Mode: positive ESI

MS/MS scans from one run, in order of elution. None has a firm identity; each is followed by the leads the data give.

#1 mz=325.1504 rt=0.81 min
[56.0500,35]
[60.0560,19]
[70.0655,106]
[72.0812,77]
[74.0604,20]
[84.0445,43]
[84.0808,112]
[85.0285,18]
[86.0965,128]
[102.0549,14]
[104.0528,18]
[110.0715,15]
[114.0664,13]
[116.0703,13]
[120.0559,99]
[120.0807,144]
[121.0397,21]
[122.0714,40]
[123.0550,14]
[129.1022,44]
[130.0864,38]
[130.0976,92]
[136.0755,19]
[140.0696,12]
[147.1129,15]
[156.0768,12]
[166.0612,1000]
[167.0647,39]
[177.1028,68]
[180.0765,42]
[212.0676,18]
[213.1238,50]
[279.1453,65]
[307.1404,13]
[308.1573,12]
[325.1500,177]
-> Ion formula probably C14H21N4O5+. Likely class: Carboxylic acids and derivatives.
Assigned peaks: 325.1500: C14H21N4O5+ precursor | 279.1453: C13H19N4O3+ (CH2O2 lost) | 213.1238: C10H17N2O3+ | 180.0765: C8H10N3O2+ | 177.1028: C10H13N2O+ | 166.0612: C7H8N3O2+ | 130.0976: C5H12N3O+ | 129.1022: C6H13N2O+ | 122.0714: C6H8N3+ | 120.0807: C8H10N+ | 120.0559: C6H6N3+ | 86.0965: C5H12N+ | 84.0808: C5H10N+ | 84.0445: C4H6NO+ | 72.0812: C4H10N+ | 70.0655: C4H8N+

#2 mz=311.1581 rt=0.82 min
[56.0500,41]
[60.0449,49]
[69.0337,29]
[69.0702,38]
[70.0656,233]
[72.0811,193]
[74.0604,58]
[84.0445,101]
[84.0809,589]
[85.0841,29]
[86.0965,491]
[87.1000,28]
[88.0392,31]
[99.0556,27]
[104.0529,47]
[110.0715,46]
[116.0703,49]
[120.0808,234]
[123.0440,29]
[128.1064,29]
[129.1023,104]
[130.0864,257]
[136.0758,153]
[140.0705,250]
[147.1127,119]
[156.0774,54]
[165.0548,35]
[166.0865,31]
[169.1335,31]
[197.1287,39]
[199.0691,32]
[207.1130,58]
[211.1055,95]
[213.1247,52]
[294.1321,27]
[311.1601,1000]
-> Ion formula probably C15H23N2O5+.
Assigned peaks: 311.1601: C15H23N2O5+ precursor | 207.1130: C11H15N2O2+ | 197.1287: C10H17N2O2+ | 169.1335: C9H17N2O+ | 166.0865: C9H12NO2+ | 165.0548: C9H9O3+ | 147.1127: C6H15N2O2+ | 140.0705: C7H10NO2+ | 136.0758: C8H10NO+ | 130.0864: C6H12NO2+ | 129.1023: C6H13N2O+ | 128.1064: C7H14NO+ | 123.0440: C7H7O2+ | 120.0808: C8H10N+ | 116.0703: C5H10NO2+ | 99.0556: C4H7N2O+ | 88.0392: C3H6NO2+ | 86.0965: C5H12N+ | 84.0809: C5H10N+ | 84.0445: C4H6NO+ | 74.0604: C3H8NO+ | 72.0811: C4H10N+ | 70.0656: C4H8N+ | 69.0702: C5H9+ | 69.0337: C4H5O+ | 60.0449: C2H6NO+ | 56.0500: C3H6N+

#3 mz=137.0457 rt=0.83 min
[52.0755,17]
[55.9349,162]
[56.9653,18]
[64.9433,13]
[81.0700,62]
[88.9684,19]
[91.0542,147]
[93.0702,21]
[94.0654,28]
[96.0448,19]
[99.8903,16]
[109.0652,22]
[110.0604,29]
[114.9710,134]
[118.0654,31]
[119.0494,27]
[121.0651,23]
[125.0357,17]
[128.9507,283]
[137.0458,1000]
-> Ion formula probably C5H5N4O+. A better scan would help confirm this.

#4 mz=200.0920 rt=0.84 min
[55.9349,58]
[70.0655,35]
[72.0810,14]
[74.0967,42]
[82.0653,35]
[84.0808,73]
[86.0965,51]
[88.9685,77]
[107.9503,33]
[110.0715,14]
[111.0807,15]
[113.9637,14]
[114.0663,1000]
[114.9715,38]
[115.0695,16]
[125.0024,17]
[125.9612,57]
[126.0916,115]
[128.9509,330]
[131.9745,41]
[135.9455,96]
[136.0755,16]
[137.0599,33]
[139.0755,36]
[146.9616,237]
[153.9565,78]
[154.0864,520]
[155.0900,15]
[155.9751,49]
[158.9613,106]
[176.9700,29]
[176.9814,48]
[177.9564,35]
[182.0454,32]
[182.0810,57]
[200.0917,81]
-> Composition C9H14NO4+; not identified further. A better scan would help confirm this.

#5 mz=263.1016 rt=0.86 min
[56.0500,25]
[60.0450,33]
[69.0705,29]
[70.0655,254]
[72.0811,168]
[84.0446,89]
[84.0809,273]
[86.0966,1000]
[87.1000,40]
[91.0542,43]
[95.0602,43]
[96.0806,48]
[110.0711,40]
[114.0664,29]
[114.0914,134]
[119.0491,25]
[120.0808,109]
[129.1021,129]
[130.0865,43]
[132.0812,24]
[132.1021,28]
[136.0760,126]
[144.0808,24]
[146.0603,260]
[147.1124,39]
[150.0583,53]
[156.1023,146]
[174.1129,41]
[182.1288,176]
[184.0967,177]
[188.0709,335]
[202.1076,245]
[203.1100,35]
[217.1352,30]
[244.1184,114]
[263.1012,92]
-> Likely formula C13H14N2O4 ([M+H]+, ion C13H15N2O4+).

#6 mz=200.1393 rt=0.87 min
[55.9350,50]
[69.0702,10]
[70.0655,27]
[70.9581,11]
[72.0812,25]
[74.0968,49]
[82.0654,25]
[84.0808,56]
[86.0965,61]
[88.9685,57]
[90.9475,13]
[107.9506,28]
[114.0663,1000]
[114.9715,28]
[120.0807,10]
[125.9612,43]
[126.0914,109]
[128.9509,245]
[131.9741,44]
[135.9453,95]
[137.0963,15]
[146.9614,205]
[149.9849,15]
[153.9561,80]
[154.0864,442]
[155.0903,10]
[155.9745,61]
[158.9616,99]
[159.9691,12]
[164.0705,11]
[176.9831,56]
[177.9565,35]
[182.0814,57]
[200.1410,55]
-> Ion formula probably C9H18N3O2+. Possibly formed in the source.
Assigned peaks: 200.1410: C9H18N3O2+ precursor | 154.0864: C8H12NO2+ (CH6N2 lost) | 126.0914: C7H12NO+ (C2H6N2O lost) | 114.0663: C4H8N3O+ (C5H10O lost) | 86.0965: C5H12N+ | 84.0808: C5H10N+ | 74.0968: C4H12N+

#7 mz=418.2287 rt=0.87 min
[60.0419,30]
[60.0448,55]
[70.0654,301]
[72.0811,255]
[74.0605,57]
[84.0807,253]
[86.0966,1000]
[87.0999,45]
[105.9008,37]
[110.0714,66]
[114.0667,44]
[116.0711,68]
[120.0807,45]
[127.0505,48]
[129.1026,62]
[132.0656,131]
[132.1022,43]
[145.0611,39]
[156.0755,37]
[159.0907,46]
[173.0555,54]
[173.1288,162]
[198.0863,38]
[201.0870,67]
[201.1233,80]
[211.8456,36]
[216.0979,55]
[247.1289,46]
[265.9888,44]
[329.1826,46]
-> Ion formula probably C17H32N5O7+. Another ion of the same compound would help confirm this.
Assigned peaks: 329.1826: C14H25N4O5+ (C3H7NO2 lost) | 247.1289: C10H19N2O5+ | 216.0979: C8H14N3O4+ | 201.1233: C9H17N2O3+ | 201.0870: C8H13N2O4+ | 173.1288: C8H17N2O2+ | 173.0555: C6H9N2O4+ | 132.1022: C6H14NO2+ | 132.0656: C5H10NO3+ | 129.1026: C6H13N2O+ | 127.0505: C5H7N2O2+ | 120.0807: C8H10N+ | 116.0711: C5H10NO2+ | 114.0667: C4H8N3O+ | 110.0714: C5H8N3+ | 86.0966: C5H12N+ | 84.0807: C5H10N+ | 74.0605: C3H8NO+ | 72.0811: C4H10N+ | 70.0654: C4H8N+ | 60.0448: C2H6NO+

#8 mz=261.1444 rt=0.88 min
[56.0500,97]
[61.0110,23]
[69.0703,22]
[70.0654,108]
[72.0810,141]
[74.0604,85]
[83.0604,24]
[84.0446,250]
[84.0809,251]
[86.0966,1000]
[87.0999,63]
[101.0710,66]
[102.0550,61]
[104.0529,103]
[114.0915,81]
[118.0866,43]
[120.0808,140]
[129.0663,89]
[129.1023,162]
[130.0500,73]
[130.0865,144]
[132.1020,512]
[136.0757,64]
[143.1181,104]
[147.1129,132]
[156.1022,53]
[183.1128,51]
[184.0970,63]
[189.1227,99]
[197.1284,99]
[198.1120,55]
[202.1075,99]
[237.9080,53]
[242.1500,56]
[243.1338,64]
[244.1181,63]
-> Likely formula C11H20N2O5 ([M+H]+, ion C11H21N2O5+). Likely class: Carboxylic acids and derivatives. A better scan would help confirm this.
Assigned peaks: 244.1181: C11H18NO5+ (NH3 lost) | 243.1338: C11H19N2O4+ (H2O lost) | 202.1075: C9H16NO4+ (C2H5NO lost) | 198.1120: C10H16NO3+ (CH5NO2 lost) | 197.1284: C10H17N2O2+ (CH2O2 + H2O lost) | 189.1227: C8H17N2O3+ (C3H4O2 lost) | 184.0970: C9H14NO3+ (C2H7NO2 lost) | 183.1128: C9H15N2O2+ (C2H6O3 lost) | 156.1022: C8H14NO2+ | 147.1129: C6H15N2O2+ | 143.1181: C7H15N2O+ | 136.0757: C8H10NO+ | 132.1020: C6H14NO2+ | 130.0865: C6H12NO2+ | 130.0500: C5H8NO3+ | 129.1023: C6H13N2O+ | 129.0663: C5H9N2O2+ | 120.0808: C8H10N+ | 118.0866: C5H12NO2+ | 114.0915: C6H12NO+ | 102.0550: C4H8NO2+ | 101.0710: C4H9N2O+ | 86.0966: C5H12N+ | 84.0809: C5H10N+ | 84.0446: C4H6NO+ | 74.0604: C3H8NO+ | 72.0810: C4H10N+ | 70.0654: C4H8N+ | 56.0500: C3H6N+
Structure candidates for C11H20N2O5 [M+H]+, most likely first: Glu-Leu, CC(C)CC(NC(=O)C(N)CCC(=O)O)C(=O)O, p=0.17 | glutamylisoleucine, CCC(C)C(NC(=O)C(N)CCC(=O)O)C(=O)O, p=0.09 | none of these, p=0.74

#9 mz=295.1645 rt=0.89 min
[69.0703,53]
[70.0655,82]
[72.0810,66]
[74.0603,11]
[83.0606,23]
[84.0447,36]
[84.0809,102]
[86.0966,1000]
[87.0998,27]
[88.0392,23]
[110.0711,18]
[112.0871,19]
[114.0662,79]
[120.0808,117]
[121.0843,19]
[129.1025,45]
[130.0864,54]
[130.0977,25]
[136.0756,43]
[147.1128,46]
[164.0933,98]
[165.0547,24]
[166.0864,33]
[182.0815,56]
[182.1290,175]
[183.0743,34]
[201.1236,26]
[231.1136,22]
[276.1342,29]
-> [M+H]+ of C15H22N2O4; probably H-Leu-Tyr-OH, CC(C)CC(N)C(=O)NC(Cc1ccc(O)cc1)C(=O)O or a near isomer. Likely class: Carboxylic acids and derivatives.
Assigned peaks: 182.0815: C9H12NO3+ | 147.1128: C6H15N2O2+ | 136.0756: C8H10NO+ | 130.0864: C6H12NO2+ | 129.1025: C6H13N2O+ | 120.0808: C8H10N+ | 86.0966: C5H12N+ | 84.0809: C5H10N+ | 72.0810: C4H10N+ | 70.0655: C4H8N+ | 69.0703: C5H9+
Structure candidates for C15H22N2O4 [M+H]+, most likely first: Ile-Tyr, CCC(C)C(N)C(=O)NC(Cc1ccc(O)cc1)C(=O)O, p=0.27 | H-Leu-Tyr-OH, CC(C)CC(N)C(=O)NC(Cc1ccc(O)cc1)C(=O)O, p=0.11 | none of these, p=0.62

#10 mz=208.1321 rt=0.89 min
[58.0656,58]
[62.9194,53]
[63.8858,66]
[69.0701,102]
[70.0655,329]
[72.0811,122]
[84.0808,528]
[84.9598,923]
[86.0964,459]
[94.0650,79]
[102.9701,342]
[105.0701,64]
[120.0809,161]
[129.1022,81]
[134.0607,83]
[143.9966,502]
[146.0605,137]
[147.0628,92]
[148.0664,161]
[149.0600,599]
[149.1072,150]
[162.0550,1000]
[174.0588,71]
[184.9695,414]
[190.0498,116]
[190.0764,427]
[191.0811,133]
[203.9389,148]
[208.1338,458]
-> Ion formula probably C12H18NO2+. Some main peaks are unassigned, so the spectrum may be mixed.

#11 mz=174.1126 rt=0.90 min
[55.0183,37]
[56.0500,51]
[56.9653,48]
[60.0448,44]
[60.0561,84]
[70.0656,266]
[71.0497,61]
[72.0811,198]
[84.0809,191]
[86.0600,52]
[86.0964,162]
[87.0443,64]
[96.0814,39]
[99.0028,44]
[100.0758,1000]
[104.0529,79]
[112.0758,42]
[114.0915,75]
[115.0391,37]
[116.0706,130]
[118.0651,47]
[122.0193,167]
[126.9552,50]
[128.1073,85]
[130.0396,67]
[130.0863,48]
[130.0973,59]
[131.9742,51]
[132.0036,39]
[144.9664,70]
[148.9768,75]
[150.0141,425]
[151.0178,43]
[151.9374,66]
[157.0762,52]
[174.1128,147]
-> Likely formula C8H15NO3 ([M+H]+, ion C8H16NO3+).
Assigned peaks: 174.1128: C8H16NO3+ precursor | 130.0863: C6H12NO2+ (C2H4O lost) | 128.1073: C7H14NO+ (CH2O2 lost) | 116.0706: C5H10NO2+ (C3H6O lost) | 114.0915: C6H12NO+ (C2H4O2 lost) | 112.0758: C6H10NO+ (C2H6O2 lost) | 100.0758: C5H10NO+ (C3H6O2 lost) | 87.0443: C4H7O2+ (C4H9NO lost) | 86.0964: C5H12N+ (C3H4O3 lost) | 86.0600: C4H8NO+ (C4H8O2 lost) | 84.0809: C5H10N+ (C3H6O3 lost) | 72.0811: C4H10N+ | 71.0497: C4H7O+ | 70.0656: C4H8N+ | 60.0448: C2H6NO+ | 56.0500: C3H6N+

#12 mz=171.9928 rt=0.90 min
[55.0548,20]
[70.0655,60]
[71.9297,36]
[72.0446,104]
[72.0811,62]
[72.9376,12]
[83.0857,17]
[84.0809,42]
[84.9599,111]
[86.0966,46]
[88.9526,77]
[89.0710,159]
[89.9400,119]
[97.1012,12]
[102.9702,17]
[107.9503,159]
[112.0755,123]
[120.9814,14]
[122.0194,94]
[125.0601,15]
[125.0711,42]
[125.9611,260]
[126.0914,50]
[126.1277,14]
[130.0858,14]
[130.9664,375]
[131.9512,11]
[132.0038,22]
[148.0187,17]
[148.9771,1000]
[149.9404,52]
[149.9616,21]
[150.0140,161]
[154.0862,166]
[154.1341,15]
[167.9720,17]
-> Reads as inorganic or metal-containing ion.

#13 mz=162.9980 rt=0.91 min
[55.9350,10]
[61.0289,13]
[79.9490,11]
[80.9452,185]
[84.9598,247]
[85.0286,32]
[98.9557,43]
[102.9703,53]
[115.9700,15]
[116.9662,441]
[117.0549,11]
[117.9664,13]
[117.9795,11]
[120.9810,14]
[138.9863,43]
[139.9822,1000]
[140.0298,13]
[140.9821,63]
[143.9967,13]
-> Reads as inorganic or metal-containing ion.

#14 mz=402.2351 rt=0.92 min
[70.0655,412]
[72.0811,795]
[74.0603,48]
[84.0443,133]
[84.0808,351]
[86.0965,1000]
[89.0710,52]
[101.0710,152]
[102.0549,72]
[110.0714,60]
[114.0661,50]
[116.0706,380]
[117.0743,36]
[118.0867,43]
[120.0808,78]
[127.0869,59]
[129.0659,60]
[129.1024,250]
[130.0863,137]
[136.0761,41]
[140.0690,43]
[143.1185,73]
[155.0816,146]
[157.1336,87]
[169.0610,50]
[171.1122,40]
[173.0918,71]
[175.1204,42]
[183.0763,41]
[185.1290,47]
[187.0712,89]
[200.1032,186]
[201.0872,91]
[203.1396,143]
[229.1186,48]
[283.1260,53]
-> Ion formula probably C17H32N5O6+. Another ion of the same compound would help confirm this.
Assigned peaks: 229.1186: C10H17N2O4+ | 203.1396: C9H19N2O3+ | 201.0872: C8H13N2O4+ | 200.1032: C8H14N3O3+ | 187.0712: C7H11N2O4+ | 185.1290: C9H17N2O2+ | 183.0763: C8H11N2O3+ | 173.0918: C7H13N2O3+ | 169.0610: C7H9N2O3+ | 157.1336: C8H17N2O+ | 155.0816: C7H11N2O2+ | 143.1185: C7H15N2O+ | 136.0761: C8H10NO+ | 130.0863: C6H12NO2+ | 129.1024: C6H13N2O+ | 129.0659: C5H9N2O2+ | 127.0869: C6H11N2O+ | 120.0808: C8H10N+ | 118.0867: C5H12NO2+ | 116.0706: C5H10NO2+ | 114.0661: C4H8N3O+ | 110.0714: C5H8N3+ | 102.0549: C4H8NO2+ | 101.0710: C4H9N2O+ | 89.0710: C3H9N2O+ | 86.0965: C5H12N+ | 84.0808: C5H10N+ | 84.0443: C4H6NO+ | 74.0603: C3H8NO+ | 72.0811: C4H10N+ | 70.0655: C4H8N+

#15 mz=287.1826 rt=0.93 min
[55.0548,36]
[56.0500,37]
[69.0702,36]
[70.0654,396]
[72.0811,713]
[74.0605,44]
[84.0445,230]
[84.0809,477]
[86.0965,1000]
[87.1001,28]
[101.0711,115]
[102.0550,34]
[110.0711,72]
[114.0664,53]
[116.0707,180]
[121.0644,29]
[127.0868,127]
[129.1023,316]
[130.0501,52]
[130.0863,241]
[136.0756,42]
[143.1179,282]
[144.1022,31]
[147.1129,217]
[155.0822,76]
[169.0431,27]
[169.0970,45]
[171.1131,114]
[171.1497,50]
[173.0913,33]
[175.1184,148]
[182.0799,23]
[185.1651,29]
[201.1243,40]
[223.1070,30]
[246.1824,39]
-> Fragments with one fitting formula: 143.1179 C7H15N2O+, 129.1023 C6H13N2O+, 127.0868 C6H11N2O+, 110.0711 C5H8N3+, 101.0711 C4H9N2O+, 86.0965 C5H12N+, 84.0809 C5H10N+, 84.0445 C4H6NO+, 72.0811 C4H10N+, 70.0654 C4H8N+. Ranked ion formulas (unconfirmed): C11H23N6O3+ 0.14. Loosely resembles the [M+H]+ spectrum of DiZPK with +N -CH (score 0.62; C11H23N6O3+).

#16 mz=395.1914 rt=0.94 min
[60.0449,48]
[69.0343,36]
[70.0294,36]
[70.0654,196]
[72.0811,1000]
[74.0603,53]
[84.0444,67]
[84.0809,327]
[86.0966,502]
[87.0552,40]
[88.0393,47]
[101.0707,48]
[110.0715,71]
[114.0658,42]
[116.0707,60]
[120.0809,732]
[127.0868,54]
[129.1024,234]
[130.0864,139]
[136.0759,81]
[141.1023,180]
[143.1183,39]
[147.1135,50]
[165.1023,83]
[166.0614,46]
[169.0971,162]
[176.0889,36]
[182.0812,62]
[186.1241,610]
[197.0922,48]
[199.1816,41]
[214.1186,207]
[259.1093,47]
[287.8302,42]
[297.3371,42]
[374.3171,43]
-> Likely formula C18H26N4O6 ([M+H]+, ion C18H27N4O6+). A better scan would help confirm this.
Assigned peaks: 214.1186: C9H16N3O3+ | 199.1816: C11H23N2O+ | 197.0922: C9H13N2O3+ | 186.1241: C8H16N3O2+ | 182.0812: C9H12NO3+ | 169.0971: C8H13N2O2+ | 166.0614: C7H8N3O2+ | 165.1023: C9H13N2O+ | 147.1135: C6H15N2O2+ | 141.1023: C7H13N2O+ | 136.0759: C8H10NO+ | 130.0864: C6H12NO2+ | 129.1024: C6H13N2O+ | 127.0868: C6H11N2O+ | 120.0809: C8H10N+ | 116.0707: C5H10NO2+ | 114.0658: C4H8N3O+ | 110.0715: C5H8N3+ | 101.0707: C4H9N2O+ | 88.0393: C3H6NO2+ | 87.0552: C3H7N2O+ | 86.0966: C5H12N+ | 84.0809: C5H10N+ | 84.0444: C4H6NO+ | 74.0603: C3H8NO+ | 72.0811: C4H10N+ | 70.0654: C4H8N+ | 60.0449: C2H6NO+
Structure candidates for C18H26N4O6 [M+H]+, most likely first: Val-Asn-Tyr, CC(C)C(N)C(=O)NC(CC(N)=O)C(=O)NC(Cc1ccc(O)cc1)C(=O)O, p=0.23 | none of these, p=0.77
